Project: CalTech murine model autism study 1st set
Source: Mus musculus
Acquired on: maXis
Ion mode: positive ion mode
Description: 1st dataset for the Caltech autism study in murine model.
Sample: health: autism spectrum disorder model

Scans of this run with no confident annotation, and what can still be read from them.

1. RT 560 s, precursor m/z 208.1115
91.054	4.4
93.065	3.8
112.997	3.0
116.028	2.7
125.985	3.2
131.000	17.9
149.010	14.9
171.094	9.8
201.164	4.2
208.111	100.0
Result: Not annotated.

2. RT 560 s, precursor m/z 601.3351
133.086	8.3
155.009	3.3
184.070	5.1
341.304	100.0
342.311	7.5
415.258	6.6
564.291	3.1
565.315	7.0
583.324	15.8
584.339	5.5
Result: Likely the lipid LPI 18:0 (C27H53O12P, [M+H]+). (p = 0.88).
Peak formulas, by exact mass: 133.086 C6H13O3+; 341.304 C21H41O3+; 583.324 C27H52O11P+

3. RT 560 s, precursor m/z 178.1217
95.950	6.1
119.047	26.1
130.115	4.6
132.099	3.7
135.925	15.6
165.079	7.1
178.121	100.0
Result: The ion is C11H16NO+. This scan alone may not settle the call.

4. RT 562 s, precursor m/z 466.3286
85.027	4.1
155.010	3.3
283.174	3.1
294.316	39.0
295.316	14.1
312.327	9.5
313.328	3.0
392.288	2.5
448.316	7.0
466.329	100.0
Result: A weak lead: LPE O-18:1, C23H48NO6P, [M+H]+. This scan alone may not settle the call. (p = 0.56).
Peak formulas, by exact mass: 85.027 C4H5O2+; 155.010 C3H8O5P+; 294.316 C20H40N+; 312.327 C20H42NO+; 392.288 C20H43NO4P+; 448.316 C23H47NO5P+; 466.329 C23H49NO6P+ (precursor)

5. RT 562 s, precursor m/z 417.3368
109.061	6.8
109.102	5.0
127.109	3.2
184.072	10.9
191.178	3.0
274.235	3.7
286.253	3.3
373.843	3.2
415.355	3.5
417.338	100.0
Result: No annotation.

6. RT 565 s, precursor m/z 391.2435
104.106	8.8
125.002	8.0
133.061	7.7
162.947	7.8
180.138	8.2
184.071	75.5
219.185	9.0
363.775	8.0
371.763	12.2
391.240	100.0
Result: By mass alone: 104.106 C5H14NO+.

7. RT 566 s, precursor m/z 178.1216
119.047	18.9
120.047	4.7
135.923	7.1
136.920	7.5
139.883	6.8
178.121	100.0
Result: The ion is C11H16NO+. This scan alone may not settle the call.

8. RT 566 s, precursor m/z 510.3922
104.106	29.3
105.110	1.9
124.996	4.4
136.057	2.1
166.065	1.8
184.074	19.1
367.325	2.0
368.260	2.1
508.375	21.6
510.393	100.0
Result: Likely formula C26H56NO6P ([M+H]+, ion C26H57NO6P+).

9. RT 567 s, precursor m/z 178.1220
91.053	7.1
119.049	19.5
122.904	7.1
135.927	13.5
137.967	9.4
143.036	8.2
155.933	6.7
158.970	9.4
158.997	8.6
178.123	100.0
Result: Best ion formula, uncertain: C11H16NO+.

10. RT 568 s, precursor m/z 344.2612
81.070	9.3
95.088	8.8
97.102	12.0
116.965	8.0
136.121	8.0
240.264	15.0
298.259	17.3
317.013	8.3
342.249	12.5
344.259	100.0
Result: By mass alone: 97.102 C7H13+, 81.070 C6H9+.

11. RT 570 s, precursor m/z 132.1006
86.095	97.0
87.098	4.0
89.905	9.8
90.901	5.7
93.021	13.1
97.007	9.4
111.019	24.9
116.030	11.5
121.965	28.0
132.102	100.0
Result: [M+H]+ of C6H13NO2; a weak lead is Leucine, CC(C)CC(N)C(=O)O or something close to it. Class: Carboxylic acids and derivatives. This scan alone may not settle the call. (p = 0.52).
Candidates for C6H13NO2 [M+H]+, with the chance of each: Leucine, CC(C)CC(N)C(=O)O 52%; Isoleucine, CCC(C)C(N)C(=O)O 5%; other 43%
Peak formulas, by exact mass: 86.095 C5H12N+; 132.102 C6H14NO2+ (precursor)

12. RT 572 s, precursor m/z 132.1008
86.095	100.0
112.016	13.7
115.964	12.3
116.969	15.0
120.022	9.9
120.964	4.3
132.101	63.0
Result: [M+H]+ of C6H13NO2; a weak lead is Leucine, CC(C)CC(N)C(=O)O or something close to it. Class: Carboxylic acids and derivatives. (p = 0.50).
Candidates for C6H13NO2 [M+H]+, with the chance of each: Leucine, CC(C)CC(N)C(=O)O 50%; Isoleucine, CCC(C)C(N)C(=O)O 7%; other 43%
Peak formulas, by exact mass: 86.095 C5H12N+; 132.101 C6H14NO2+ (precursor)

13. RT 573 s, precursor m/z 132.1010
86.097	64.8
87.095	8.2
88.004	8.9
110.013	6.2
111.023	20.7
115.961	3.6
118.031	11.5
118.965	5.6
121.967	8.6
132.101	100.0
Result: [M+H]+ of C6H13NO2; a weak lead is Leucine, CC(C)CC(N)C(=O)O or something close to it. Class: Carboxylic acids and derivatives. This scan alone may not settle the call. (p = 0.59).
Candidates for C6H13NO2 [M+H]+, with the chance of each: Leucine, CC(C)CC(N)C(=O)O 59%; Isoleucine, CCC(C)C(N)C(=O)O 5%; other 36%
Peak formulas, by exact mass: 86.097 C5H12N+; 132.101 C6H14NO2+ (precursor)

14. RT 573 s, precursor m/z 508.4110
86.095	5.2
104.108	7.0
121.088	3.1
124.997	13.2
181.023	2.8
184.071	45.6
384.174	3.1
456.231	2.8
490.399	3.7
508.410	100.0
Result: Best ion formula, uncertain: C27H59NO5P+. (p = 0.59).
Peak formulas, by exact mass: 86.095 C5H12N+; 184.071 C5H15NO4P+; 490.399 C27H57NO4P+; 508.410 C27H59NO5P+ (precursor)

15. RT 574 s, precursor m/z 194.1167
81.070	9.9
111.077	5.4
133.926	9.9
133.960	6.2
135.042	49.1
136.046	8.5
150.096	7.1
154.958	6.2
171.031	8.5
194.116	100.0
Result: Best ion formula, uncertain: C11H16NO2+. (p = 0.87).
Peak formulas, by exact mass: 81.070 C6H9+; 135.042 C8H7O2+; 194.116 C11H16NO2+ (precursor)

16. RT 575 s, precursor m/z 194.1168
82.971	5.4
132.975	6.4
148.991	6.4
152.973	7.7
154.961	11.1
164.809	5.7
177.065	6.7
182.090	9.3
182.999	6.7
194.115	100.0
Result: Best ion formula, uncertain: C11H16NO2+. This scan alone may not settle the call.

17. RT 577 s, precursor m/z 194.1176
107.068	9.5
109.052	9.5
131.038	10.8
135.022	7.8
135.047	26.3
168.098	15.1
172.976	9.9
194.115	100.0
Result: Best ion formula, uncertain: C11H16NO2+. This scan alone may not settle the call.

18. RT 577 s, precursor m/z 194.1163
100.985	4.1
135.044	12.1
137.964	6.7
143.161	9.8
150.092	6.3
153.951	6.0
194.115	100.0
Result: Best ion formula, uncertain: C11H16NO2+. This scan alone may not settle the call.

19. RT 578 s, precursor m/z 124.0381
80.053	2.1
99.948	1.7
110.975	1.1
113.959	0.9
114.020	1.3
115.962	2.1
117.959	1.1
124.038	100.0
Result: The ion is C6H6NO2+. This scan alone may not settle the call.

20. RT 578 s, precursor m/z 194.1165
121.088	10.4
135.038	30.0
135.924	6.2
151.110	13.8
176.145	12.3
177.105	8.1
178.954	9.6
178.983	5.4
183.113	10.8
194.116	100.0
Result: Best ion formula, uncertain: C11H16NO2+. This scan alone may not settle the call.

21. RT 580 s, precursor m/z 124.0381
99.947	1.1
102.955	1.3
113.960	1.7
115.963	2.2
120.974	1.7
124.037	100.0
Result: Best ion formula, uncertain: C6H6NO2+. This scan alone may not settle the call.

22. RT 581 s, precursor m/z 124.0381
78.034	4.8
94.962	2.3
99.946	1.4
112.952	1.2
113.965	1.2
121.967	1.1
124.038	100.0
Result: [M+H]+ of C6H5NO2; best candidate, uncertain: Picolinic acid, O=C(O)c1ccccn1.

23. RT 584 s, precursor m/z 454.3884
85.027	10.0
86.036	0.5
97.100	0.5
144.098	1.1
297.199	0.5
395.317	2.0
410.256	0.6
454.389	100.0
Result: A weak lead: CAR 20:1, C27H52NO4, [M]+. (p = 0.60).
Peak formulas, by exact mass: 85.027 C4H5O2+; 97.100 C7H13+; 395.317 C24H43O4+; 454.389 C27H52NO4+ (precursor)

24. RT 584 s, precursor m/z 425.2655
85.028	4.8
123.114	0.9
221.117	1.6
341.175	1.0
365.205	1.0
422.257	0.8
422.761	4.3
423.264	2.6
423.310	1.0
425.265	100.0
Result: The ion is C25H38NaO4+. This ion alone may not settle the call.

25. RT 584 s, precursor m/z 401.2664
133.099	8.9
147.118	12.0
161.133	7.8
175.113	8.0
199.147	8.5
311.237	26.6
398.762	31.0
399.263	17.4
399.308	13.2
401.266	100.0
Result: The ion is C23H38NaO4+. This ion alone may not settle the call.

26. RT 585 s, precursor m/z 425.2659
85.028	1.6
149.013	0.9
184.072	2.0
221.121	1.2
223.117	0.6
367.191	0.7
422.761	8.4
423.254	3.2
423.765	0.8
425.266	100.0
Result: Best ion formula, uncertain: C25H38NaO4+. This ion alone may not settle the call.

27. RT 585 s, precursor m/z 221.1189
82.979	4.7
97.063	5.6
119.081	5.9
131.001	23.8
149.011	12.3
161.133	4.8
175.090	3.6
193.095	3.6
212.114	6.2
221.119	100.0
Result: No annotation.

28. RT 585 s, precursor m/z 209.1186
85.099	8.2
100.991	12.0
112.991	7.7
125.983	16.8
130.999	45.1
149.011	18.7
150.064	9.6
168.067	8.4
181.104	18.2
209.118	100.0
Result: No confident match or formula.

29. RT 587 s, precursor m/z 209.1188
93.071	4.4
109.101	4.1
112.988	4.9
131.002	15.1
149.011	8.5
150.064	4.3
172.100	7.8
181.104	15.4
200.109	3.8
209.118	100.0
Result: By mass alone: 109.101 C8H13+.

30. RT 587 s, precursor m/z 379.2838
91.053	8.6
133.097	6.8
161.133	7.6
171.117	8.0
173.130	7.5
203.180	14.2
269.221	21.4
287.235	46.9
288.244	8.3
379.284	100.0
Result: Likely formula C23H38O4 ([M+H]+, ion C23H39O4+). (p = 0.92).
Peak formulas, by exact mass: 91.053 C7H7+; 161.133 C12H17+; 171.117 C13H15+; 287.235 C20H31O+; 379.284 C23H39O4+ (precursor)

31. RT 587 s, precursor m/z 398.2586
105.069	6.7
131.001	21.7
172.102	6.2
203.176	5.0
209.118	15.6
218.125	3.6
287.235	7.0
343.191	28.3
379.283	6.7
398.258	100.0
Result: By mass alone: 105.069 C8H9+.

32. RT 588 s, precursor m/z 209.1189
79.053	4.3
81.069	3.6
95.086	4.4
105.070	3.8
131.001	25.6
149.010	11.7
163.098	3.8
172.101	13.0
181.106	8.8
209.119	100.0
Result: By mass alone: 105.070 C8H9+, 95.086 C7H11+.

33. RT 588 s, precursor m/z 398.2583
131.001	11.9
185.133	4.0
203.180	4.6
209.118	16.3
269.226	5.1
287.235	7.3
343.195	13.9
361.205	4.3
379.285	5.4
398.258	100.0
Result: No annotation.

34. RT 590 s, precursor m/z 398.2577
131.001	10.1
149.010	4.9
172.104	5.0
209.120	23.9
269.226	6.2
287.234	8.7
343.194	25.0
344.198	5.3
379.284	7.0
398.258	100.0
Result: Not annotated.
